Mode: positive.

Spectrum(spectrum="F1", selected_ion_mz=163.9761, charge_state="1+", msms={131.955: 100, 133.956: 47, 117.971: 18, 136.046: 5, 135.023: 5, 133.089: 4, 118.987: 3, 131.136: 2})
Likely inorganic or metal-containing ion. This scan alone may not settle the call. RT = 20.0 min

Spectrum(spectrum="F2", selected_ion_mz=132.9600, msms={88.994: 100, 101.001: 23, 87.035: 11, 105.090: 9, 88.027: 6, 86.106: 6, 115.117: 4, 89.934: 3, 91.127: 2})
Likely inorganic or metal-containing ion. This scan alone may not settle the call. RT = 20.0 min

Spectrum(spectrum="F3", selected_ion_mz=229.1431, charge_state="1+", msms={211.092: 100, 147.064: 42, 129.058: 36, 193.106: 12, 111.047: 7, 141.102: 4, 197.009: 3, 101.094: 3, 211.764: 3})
Best ion formula, uncertain: C12H21O4+. This scan alone may not settle the call. Some main peaks are unassigned, so the spectrum may be mixed. RT = 20.0 min

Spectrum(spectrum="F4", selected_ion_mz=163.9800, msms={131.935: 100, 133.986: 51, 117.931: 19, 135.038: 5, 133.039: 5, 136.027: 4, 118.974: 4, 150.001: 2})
Likely inorganic or metal-containing ion. RT = 20.0 min

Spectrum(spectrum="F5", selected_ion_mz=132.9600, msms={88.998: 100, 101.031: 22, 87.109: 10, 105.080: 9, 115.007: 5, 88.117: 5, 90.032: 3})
Likely inorganic or metal-containing ion. This scan alone may not settle the call. RT = 20.0 min

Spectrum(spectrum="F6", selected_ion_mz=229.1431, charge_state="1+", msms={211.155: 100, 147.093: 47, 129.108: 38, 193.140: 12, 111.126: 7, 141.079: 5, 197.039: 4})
Best ion formula, uncertain: C12H21O4+. This scan alone may not settle the call. Some main peaks are unassigned, so the spectrum may be mixed. RT = 20.0 min

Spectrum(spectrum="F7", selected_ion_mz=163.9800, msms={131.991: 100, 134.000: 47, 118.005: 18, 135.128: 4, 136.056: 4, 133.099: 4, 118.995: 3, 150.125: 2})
Likely inorganic or metal-containing ion. This scan alone may not settle the call. RT = 20.0 min

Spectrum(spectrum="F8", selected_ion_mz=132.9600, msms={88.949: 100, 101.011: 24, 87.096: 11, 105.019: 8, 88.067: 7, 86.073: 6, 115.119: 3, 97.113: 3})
Likely inorganic or metal-containing ion. This scan alone may not settle the call. RT = 20.0 min

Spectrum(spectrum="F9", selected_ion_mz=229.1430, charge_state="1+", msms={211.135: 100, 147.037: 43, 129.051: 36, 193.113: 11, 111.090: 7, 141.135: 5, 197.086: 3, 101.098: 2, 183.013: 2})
Best ion formula, uncertain: C12H21O4+. This scan alone may not settle the call. RT = 20.0 min

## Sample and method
Organism: Homo sapiens
Acquired on: LTQ Orbitrap Velos (Thermo Scientific)
This injection: material: maternal plasma
Project: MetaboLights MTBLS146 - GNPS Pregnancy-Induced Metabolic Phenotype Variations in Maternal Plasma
